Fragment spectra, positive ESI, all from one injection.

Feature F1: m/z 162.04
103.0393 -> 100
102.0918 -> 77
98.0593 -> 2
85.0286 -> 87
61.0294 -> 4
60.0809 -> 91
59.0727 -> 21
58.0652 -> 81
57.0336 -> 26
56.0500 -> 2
No confident match or formula. Retention 1.1 min.

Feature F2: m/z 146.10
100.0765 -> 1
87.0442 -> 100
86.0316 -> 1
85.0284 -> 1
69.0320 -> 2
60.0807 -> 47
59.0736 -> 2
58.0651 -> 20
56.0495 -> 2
Reads as inorganic or metal-containing ion. A better scan would help confirm this. (p = 0.78). Retention 1.1 min.

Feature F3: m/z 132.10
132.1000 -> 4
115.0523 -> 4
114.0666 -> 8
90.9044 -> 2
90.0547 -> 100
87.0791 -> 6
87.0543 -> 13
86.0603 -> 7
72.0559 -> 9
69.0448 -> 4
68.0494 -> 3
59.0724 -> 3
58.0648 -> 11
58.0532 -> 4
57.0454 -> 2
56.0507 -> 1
No confident match or formula. Retention 1.1 min.

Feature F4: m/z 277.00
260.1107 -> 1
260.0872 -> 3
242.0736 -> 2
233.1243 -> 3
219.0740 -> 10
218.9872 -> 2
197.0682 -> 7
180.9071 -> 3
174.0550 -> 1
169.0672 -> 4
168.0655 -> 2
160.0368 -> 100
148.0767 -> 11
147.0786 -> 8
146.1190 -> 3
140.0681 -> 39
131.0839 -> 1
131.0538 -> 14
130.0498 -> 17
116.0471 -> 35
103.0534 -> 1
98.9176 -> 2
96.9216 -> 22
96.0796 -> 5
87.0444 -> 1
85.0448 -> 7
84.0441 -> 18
Reads as inorganic or metal-containing ion. A better scan would help confirm this. (p = 0.78). Retention 1.1 min.

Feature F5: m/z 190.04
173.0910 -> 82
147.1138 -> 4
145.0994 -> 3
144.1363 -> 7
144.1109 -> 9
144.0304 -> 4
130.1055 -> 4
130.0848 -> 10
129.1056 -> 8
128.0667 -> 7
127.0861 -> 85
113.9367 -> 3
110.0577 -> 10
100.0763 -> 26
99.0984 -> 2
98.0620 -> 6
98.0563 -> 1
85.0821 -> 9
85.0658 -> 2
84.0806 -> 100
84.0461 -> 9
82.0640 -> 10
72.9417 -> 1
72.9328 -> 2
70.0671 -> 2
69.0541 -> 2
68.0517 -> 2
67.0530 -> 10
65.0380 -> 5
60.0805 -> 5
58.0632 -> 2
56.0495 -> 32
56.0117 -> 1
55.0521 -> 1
Reads as inorganic or metal-containing ion. A better scan would help confirm this. (p = 0.78). Retention 1.2 min.

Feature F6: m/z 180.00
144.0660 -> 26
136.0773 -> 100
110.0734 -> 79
Reads as inorganic or metal-containing ion. A better scan would help confirm this. (p = 0.78). Retention 1.2 min.

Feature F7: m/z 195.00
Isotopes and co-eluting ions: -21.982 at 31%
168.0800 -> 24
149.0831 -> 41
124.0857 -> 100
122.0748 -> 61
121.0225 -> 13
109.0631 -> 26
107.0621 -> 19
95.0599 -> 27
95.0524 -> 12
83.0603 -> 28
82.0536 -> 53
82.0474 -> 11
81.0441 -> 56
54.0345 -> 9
No confident match or formula. Retention 1.2 min.

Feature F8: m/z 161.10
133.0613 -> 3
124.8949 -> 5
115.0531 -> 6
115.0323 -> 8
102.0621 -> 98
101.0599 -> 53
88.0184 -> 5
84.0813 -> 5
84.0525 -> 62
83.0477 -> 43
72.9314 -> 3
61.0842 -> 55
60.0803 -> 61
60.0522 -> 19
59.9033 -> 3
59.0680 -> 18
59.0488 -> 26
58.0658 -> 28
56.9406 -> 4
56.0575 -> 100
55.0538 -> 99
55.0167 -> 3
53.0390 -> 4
Reads as inorganic or metal-containing ion. A better scan would help confirm this. (p = 0.78). Retention 1.3 min.

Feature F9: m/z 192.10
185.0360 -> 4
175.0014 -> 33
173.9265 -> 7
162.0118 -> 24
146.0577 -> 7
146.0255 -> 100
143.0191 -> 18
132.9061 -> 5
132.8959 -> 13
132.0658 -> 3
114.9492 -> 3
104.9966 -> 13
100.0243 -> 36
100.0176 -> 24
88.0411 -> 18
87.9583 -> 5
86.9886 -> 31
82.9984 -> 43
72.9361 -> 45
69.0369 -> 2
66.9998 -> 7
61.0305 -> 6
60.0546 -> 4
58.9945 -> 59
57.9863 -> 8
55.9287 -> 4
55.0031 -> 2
Reads as inorganic or metal-containing ion. A better scan would help confirm this. (p = 0.78). Retention 1.4 min.

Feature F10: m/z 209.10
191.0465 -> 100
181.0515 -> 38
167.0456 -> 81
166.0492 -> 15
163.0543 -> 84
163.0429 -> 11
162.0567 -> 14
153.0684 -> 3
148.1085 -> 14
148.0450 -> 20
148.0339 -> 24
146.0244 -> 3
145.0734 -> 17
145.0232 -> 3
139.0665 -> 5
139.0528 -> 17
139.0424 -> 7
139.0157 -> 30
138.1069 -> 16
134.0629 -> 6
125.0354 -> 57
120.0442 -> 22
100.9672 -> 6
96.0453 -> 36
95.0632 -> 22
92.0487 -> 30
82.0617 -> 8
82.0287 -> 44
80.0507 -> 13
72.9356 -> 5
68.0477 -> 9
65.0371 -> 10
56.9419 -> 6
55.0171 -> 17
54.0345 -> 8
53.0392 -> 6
Reads as inorganic or metal-containing ion. A better scan would help confirm this. (p = 0.78). Retention 1.4 min.

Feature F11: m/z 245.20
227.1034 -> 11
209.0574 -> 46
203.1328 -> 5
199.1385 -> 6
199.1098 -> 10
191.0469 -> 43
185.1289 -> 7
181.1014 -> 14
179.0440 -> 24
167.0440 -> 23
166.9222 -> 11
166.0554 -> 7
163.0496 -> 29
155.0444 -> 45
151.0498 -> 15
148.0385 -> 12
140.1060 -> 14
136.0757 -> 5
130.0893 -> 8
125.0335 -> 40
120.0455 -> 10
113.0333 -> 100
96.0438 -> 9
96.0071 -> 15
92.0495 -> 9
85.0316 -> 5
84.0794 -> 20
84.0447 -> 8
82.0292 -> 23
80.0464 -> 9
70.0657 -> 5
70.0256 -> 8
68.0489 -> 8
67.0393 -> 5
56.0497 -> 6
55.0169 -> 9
Reads as inorganic or metal-containing ion. A better scan would help confirm this. (p = 0.78). Retention 1.4 min.

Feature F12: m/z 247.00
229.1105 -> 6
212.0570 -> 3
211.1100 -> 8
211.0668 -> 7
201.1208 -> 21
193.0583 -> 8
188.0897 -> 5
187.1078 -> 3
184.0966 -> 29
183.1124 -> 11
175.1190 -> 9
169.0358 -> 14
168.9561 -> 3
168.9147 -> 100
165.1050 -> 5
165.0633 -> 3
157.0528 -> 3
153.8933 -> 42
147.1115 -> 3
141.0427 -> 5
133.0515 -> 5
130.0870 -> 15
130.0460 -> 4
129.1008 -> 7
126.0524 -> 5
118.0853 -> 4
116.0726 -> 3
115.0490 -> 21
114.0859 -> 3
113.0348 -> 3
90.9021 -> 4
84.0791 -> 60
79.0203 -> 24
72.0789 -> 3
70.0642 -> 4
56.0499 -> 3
Reads as inorganic or metal-containing ion. A better scan would help confirm this. (p = 0.78). Retention 1.4 min.

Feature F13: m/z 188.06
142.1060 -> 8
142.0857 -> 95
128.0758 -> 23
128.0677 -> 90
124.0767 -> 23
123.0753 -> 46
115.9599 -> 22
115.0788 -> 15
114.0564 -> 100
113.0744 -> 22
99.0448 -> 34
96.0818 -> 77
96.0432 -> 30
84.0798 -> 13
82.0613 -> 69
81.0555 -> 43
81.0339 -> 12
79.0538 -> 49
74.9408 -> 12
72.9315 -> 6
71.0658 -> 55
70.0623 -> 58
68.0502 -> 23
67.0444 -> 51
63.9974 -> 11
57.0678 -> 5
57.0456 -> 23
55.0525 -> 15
Reads as inorganic or metal-containing ion. A better scan would help confirm this. (p = 0.78). Retention 1.4 min.

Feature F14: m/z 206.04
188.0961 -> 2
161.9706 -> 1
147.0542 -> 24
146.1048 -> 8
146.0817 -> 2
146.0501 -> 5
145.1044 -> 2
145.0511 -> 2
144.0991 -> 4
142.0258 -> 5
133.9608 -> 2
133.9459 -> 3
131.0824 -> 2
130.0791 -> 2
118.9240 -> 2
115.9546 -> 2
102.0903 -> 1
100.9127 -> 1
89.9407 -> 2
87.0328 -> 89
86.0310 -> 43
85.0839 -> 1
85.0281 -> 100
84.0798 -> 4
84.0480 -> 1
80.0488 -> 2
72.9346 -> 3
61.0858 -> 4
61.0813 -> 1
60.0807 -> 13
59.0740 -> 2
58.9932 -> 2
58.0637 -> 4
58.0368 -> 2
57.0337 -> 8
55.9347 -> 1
Reads as inorganic or metal-containing ion. A better scan would help confirm this. (p = 0.78). Retention 1.4 min.

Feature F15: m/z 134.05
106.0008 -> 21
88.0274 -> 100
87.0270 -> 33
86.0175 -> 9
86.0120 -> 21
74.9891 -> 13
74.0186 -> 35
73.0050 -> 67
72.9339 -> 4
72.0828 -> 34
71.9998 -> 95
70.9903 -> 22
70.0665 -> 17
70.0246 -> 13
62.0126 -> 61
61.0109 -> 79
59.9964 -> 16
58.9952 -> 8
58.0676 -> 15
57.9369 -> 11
Reads as inorganic or metal-containing ion. A better scan would help confirm this. (p = 0.78). Retention 1.4 min.

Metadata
Organism or sample type: Mus musculus
Mass spectrometer: ABI Sciex 5600 TripleTOF
Sample metadata: material: serum; genotype: wild type; treatment: PCB126; chromatography: Reversed phase; ACQUITY UPLC BEH C18 (100 x 2.1mm,1.7um)
Data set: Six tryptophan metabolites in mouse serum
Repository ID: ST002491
